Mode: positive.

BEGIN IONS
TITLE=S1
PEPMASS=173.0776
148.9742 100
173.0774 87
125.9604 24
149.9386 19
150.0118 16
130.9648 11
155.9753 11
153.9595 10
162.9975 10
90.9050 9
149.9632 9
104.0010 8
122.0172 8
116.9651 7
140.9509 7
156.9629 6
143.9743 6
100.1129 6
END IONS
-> Reads as inorganic or metal-containing ion. A better scan would help confirm this. Elutes at 11.0 min.

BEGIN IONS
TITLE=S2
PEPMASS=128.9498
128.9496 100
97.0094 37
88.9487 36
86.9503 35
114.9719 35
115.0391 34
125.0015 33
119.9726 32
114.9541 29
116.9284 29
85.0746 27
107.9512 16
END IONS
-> Ion formula probably C2H3Cl2O2+. A better scan would help confirm this. Some main peaks are unassigned, so the spectrum may be mixed. Elutes at 11.0 min.

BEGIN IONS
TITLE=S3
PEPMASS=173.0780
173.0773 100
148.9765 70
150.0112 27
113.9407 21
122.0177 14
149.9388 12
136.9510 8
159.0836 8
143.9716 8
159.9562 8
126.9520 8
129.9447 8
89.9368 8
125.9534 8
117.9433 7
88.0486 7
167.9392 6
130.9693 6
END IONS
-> Reads as inorganic or metal-containing ion. A better scan would help confirm this. Elutes at 11.0 min.

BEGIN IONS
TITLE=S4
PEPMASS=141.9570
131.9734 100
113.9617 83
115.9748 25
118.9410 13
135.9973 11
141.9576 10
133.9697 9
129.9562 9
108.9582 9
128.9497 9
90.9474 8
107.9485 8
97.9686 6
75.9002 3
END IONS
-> Reads as inorganic or metal-containing ion. Elutes at 11.0 min.

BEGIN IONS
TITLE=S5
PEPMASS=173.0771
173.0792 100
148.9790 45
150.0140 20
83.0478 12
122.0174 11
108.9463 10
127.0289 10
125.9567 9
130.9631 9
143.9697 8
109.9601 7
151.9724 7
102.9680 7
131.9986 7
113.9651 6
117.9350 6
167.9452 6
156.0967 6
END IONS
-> Reads as inorganic or metal-containing ion. A better scan would help confirm this. Elutes at 11.1 min.

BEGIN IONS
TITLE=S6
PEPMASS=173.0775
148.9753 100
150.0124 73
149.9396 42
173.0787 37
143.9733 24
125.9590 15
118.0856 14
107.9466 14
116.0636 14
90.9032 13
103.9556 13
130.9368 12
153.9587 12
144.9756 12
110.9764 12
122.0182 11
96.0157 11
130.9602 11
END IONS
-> Reads as inorganic or metal-containing ion. A better scan would help confirm this. Elutes at 11.1 min.

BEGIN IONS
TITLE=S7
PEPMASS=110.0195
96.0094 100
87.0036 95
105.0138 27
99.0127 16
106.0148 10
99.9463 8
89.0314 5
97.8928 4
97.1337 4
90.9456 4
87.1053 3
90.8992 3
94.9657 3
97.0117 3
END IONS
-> Probably not a sample metabolite as such: magnesium adduct ion, MgC2H4N3O+. A better scan would help confirm this. Elutes at 11.1 min.

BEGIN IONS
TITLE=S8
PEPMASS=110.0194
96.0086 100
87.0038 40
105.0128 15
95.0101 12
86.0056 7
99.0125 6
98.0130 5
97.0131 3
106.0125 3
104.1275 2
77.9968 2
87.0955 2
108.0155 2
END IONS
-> Probably not a sample metabolite as such: magnesium adduct ion, MgC2H4N3O+. A better scan would help confirm this. Elutes at 11.1 min.

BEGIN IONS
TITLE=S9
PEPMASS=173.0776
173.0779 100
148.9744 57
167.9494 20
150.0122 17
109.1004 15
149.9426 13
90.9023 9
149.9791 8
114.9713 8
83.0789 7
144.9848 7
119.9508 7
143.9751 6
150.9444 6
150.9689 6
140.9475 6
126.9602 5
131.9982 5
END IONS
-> Reads as inorganic or metal-containing ion. A better scan would help confirm this. Elutes at 11.2 min.

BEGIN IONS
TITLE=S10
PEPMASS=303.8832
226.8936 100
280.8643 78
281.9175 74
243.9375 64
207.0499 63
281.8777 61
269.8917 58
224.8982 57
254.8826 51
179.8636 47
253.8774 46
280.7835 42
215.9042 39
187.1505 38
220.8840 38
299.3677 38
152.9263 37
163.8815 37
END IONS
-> Ion formula probably C4H5Cl2KNO6S+. A better scan would help confirm this. Some main peaks are unassigned, so the spectrum may be mixed. Elutes at 11.2 min.

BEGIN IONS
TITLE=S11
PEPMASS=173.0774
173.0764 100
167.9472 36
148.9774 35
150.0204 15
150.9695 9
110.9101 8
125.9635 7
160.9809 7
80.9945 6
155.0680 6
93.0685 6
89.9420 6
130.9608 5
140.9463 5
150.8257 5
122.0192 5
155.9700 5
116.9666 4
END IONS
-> Reads as inorganic or metal-containing ion. A better scan would help confirm this. Elutes at 11.2 min.

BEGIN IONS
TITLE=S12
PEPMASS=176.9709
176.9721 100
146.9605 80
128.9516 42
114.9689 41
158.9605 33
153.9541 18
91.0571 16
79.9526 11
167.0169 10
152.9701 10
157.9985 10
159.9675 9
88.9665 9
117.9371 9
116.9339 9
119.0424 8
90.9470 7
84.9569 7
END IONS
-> Reads as inorganic or metal-containing ion. Elutes at 11.2 min.

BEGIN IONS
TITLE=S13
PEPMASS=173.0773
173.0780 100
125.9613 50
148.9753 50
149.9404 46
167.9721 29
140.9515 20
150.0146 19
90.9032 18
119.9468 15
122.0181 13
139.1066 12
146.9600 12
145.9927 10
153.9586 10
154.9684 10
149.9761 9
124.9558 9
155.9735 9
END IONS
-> Reads as inorganic or metal-containing ion. A better scan would help confirm this. Elutes at 11.2 min.

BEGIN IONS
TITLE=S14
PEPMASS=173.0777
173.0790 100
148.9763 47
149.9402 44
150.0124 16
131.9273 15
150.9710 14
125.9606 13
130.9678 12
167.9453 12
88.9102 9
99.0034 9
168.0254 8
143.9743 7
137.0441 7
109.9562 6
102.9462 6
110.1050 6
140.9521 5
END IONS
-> Reads as inorganic or metal-containing ion. A better scan would help confirm this. Elutes at 11.2 min.

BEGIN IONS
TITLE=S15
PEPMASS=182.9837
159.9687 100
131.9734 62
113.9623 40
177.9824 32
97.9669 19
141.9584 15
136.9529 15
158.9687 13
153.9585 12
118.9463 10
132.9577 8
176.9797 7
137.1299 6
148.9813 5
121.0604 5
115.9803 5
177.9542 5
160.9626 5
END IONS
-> Reads as inorganic or metal-containing ion. Elutes at 11.2 min.

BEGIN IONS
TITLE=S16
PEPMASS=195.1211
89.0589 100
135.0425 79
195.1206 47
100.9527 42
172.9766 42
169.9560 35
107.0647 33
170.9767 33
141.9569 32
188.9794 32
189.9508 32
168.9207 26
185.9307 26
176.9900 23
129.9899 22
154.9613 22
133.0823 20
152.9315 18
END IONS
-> Ion formula probably C11H16NO2+. What was isolated is the M+1 isotope of that ion. Elutes at 11.2 min.

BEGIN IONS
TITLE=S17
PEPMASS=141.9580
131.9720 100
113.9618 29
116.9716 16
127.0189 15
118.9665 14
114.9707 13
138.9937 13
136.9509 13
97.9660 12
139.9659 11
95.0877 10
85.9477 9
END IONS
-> Reads as inorganic or metal-containing ion. Elutes at 11.2 min.

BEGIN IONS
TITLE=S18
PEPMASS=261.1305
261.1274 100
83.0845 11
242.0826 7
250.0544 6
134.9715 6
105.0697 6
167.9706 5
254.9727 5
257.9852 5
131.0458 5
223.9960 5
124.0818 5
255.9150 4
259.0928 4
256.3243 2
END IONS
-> Fragments with one fitting formula: 105.0697 C8H9+, 83.0845 C6H11+. Elutes at 11.2 min.

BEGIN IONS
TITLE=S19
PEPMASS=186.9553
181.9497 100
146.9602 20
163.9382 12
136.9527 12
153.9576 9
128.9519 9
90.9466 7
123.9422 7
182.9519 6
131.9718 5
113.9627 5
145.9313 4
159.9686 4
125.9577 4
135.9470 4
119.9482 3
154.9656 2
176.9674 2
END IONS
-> Reads as inorganic or metal-containing ion. Elutes at 11.2 min.

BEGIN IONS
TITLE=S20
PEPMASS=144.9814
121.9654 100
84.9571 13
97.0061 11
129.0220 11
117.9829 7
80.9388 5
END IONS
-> Ion formula probably C2H7ClO3P+. Some main peaks are unassigned, so the spectrum may be mixed. Elutes at 11.2 min.

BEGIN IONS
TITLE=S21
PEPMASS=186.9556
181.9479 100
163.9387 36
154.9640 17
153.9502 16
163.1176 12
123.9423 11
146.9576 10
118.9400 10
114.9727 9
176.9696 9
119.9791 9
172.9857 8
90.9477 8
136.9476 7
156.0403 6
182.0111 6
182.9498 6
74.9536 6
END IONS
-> Reads as inorganic or metal-containing ion. A better scan would help confirm this. Elutes at 11.3 min.

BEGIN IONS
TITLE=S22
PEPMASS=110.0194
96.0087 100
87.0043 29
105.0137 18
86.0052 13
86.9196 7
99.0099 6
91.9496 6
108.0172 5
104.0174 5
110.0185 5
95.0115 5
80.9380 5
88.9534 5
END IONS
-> Probably not a sample metabolite as such: magnesium adduct ion, MgC2H7O2Na+. A better scan would help confirm this. Elutes at 11.3 min.

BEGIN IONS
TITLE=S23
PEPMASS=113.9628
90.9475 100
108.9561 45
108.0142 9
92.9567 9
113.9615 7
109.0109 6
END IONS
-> Probably not a sample metabolite as such: iron adduct ion, FeC2H4NO+. A better scan would help confirm this. Elutes at 11.4 min.

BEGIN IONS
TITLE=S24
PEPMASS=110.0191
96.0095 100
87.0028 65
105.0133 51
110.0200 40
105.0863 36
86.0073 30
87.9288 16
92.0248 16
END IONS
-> Probably not a sample metabolite as such: magnesium adduct ion, MgC2H7O2Na+. A better scan would help confirm this. Elutes at 11.4 min.

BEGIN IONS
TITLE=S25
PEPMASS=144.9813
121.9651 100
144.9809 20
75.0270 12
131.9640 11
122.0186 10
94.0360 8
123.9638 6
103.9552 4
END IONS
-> Reads as inorganic or metal-containing ion. Elutes at 11.4 min.

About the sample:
MS platform: maXis
Sample metadata: run type: blank
Study: AMG 500 09202016
